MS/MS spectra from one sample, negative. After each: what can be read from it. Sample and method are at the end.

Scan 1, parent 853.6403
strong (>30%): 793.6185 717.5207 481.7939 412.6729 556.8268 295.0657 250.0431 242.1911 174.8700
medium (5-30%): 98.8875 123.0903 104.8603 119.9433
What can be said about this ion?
Best ion formula, uncertain: C48H90N2O8P-. A better scan would help confirm this. Much of the strong signal is not assigned to this ion. The spectrum may be mixed. Retention time: 7.7 min. Collision energy 35.

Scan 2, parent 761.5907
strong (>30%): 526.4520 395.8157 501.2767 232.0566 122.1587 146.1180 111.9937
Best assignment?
Best ion formula, uncertain: C46H81O8-. A better scan would help confirm this. Much of the strong signal is not assigned to this ion. Retention time: 7.7 min. Collision energy 35.

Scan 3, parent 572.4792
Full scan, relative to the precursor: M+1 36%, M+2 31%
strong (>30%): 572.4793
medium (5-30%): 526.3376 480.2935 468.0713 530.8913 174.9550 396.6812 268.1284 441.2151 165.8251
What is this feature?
Ion formula C34H67ClNO3-; adduct and structure open. Another ion of the same compound would help confirm this. Retention time: 7.7 min. Collision energy 35.

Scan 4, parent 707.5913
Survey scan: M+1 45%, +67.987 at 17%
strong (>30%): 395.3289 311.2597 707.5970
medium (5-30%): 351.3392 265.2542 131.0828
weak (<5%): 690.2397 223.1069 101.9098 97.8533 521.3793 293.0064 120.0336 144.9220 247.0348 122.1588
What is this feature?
Candidate ion formulas, none certain: C42H79N2O6-, score 0.16. Retention time: 7.7 min. Collision energy 35.

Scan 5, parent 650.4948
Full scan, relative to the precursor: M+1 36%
strong (>30%): 112.9849 [C2F3O2-]
weak (<5%): 110.9754 631.7375 242.9425 174.9553 449.1020 147.0008 287.1969 250.9820
Identity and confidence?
Best ion formula, uncertain: C36H67F3NO5-. Another ion of the same compound would help confirm this. Retention time: 7.7 min. Collision energy 35.

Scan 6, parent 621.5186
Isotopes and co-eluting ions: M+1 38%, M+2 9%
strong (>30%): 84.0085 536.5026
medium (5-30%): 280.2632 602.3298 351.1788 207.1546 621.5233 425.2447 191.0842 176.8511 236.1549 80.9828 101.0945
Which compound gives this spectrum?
Candidate ion formulas, none certain: C37H69N2O5-, score 0.29; C34H73N2O5S-, score 0.09. Retention time: 7.7 min. Collision energy 35.

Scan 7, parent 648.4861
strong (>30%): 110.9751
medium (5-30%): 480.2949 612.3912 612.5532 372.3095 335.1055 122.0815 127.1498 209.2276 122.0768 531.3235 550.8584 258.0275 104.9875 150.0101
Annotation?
Candidate ion formulas, none certain: C35H70NO7S-, score 0.09. The spectrum may be mixed. Retention time: 7.8 min. Collision energy 35.

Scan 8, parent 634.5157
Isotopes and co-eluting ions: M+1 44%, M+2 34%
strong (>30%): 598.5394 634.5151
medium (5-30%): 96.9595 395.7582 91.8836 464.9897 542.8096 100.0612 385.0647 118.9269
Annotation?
Reads as inorganic or metal-containing ion. Retention time: 7.8 min. Collision energy 35.

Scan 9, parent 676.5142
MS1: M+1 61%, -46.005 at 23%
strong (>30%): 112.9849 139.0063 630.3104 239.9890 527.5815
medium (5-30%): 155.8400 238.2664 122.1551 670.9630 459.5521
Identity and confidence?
Best ion formula, uncertain: C38H71NNaO7-. Another ion of the same compound would help confirm this. Much of the strong signal is not assigned to this ion. Retention time: 7.8 min. Collision energy 35.

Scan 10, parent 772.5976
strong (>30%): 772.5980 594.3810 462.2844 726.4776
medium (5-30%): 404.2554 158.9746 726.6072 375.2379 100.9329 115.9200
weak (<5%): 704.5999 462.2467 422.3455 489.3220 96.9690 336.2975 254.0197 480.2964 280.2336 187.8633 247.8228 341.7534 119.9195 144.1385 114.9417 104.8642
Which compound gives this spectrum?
Ion formula C43H82NO10-; adduct and structure open. A better scan would help confirm this. The spectrum may be mixed. Retention time: 7.9 min. Collision energy 35.

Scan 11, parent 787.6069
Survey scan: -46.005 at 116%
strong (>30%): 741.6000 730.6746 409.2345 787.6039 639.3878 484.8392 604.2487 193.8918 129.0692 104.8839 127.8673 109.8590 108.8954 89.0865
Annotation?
Ion formula C48H83O8-; adduct and structure open. A better scan would help confirm this. Much of the strong signal is not assigned to this ion. Retention time: 7.9 min. Collision energy 35.

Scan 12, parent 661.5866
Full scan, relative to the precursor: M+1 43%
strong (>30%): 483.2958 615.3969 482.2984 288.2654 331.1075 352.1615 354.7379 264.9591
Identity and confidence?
Reads as inorganic or metal-containing ion. A better scan would help confirm this. Retention time: 7.9 min. Collision energy 35.

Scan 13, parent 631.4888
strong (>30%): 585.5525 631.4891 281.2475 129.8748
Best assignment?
Best ion formula, uncertain: C37H68NaO6-. Another ion of the same compound would help confirm this. Much of the strong signal is not assigned to this ion. Retention time: 7.9 min. Collision energy 35.

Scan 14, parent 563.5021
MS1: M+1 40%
strong (>30%): 281.2471 [C18H33O2-] 563.5026 [C36H67O4- (precursor)]
medium (5-30%): 299.2571 [C18H35O3-] 112.9850 297.2641 114.0015 284.8573 323.3532 185.8259 152.8078
What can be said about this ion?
Best ion formula, uncertain: C36H67O4-. Retention time: 7.9 min. Collision energy 35.

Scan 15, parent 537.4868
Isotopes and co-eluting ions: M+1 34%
strong (>30%): 255.2313 [C16H31O2-] 537.4822 [C34H65O4- (precursor)] 281.2461 [C18H33O2-] 112.9849 182.9346 197.1489
medium (5-30%): 310.1766
What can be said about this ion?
Best ion formula, uncertain: C34H65O4-. Retention time: 7.9 min. Collision energy 35.

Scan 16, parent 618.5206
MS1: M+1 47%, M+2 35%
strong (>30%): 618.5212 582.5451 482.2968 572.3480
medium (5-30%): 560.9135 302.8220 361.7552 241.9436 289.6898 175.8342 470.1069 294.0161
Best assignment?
Reads as inorganic or metal-containing ion. Retention time: 7.9 min. Collision energy 35.

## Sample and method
Organism: Homo sapiens
Instrument: Obitrap ID-X Tribrid
Study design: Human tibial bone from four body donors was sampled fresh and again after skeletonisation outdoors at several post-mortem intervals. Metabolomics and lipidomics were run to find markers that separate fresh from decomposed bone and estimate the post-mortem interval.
Clinical group: deceased body donor
Method: HILIC, negative ESI, metabolomics
Material: tibial bone
Decomposition stage: Skeletonised
Time: 219 days post-mortem
Data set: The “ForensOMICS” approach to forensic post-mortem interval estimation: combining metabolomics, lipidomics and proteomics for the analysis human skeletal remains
